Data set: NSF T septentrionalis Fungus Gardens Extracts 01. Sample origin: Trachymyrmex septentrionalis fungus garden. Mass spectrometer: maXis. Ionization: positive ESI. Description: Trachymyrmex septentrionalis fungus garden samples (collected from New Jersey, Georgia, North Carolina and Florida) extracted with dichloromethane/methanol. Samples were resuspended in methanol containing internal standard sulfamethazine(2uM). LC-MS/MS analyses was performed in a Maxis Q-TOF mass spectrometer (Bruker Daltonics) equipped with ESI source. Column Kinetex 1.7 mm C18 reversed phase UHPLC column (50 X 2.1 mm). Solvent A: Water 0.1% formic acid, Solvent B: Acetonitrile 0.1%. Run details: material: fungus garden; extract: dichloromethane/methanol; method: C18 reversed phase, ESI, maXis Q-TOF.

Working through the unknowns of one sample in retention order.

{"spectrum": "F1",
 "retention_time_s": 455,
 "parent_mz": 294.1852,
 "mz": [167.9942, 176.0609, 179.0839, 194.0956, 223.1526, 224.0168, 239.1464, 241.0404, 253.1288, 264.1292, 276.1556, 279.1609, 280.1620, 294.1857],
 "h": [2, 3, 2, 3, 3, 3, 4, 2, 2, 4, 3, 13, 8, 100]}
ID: Best ion formula, uncertain: C20H24NO+. This scan alone may not settle the call.

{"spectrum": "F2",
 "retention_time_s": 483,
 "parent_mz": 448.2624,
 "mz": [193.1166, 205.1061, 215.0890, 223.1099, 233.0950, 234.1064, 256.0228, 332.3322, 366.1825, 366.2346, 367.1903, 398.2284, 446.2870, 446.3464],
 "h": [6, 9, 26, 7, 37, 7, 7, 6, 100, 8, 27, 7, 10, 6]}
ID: Formula candidates: C24H38N3O3S+ (score 0.11, explains 64%). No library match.

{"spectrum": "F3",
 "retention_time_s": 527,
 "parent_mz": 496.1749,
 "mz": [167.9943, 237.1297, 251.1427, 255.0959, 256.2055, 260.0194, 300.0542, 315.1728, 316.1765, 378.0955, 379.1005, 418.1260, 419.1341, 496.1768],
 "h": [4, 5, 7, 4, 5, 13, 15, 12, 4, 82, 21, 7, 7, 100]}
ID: Formula candidates: C22H30N3O8S+ (score 0.18, explains 90%). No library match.

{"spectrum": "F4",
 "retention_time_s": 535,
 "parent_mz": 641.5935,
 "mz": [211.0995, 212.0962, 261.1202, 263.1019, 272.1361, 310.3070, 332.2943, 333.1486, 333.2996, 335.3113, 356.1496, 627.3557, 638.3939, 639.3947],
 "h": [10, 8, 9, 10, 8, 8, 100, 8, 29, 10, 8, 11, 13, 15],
 "ann": ["", "", "", "", "", "", "C22H38NO+", "", "", "", "", "", "", ""]}
ID: Best ion formula, uncertain: C40H78N2NaO2+. This scan alone may not settle the call.

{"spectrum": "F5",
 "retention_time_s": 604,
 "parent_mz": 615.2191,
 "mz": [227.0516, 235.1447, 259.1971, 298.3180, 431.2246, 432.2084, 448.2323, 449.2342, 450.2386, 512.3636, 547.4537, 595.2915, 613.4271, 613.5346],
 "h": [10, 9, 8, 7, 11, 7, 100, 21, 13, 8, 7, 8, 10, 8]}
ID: Formula candidates: C31H39N2O7S2+ (score 0.09, explains 70%). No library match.

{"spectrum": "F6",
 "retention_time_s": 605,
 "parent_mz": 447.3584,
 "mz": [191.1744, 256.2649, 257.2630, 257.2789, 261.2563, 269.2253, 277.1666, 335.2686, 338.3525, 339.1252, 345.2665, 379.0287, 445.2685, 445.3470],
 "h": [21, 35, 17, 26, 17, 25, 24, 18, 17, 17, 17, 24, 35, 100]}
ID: Ion formula C30H48NaO+; adduct and structure open. Another ion of the same compound would help confirm this.

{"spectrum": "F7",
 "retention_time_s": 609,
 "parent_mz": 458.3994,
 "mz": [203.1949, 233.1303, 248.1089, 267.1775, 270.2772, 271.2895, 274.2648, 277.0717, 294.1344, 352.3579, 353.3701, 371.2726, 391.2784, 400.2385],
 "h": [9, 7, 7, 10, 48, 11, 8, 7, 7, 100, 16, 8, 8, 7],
 "ann": ["", "", "", "", "", "", "", "", "", "C23H46NO+", "", "", "", ""]}
ID: Best ion formula, uncertain: C30H52NO2+.

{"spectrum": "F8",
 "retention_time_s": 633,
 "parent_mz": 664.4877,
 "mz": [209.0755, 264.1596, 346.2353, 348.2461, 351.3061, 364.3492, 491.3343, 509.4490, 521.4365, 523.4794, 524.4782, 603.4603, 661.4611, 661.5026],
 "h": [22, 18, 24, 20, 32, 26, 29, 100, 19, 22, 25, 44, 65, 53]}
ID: Best ion formula, uncertain: C35H71NO8P+. This scan alone may not settle the call.

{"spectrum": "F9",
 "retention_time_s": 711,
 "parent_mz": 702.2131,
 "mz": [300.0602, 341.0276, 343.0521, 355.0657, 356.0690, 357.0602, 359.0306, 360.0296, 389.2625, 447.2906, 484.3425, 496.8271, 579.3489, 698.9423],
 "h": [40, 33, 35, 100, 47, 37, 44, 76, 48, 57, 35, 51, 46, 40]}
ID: Formula candidates: C35H40BrF3N3O4+ (score 0.83, explains 67%). If right, neutral C35H39BrF3N3O4, [M+H]+. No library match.
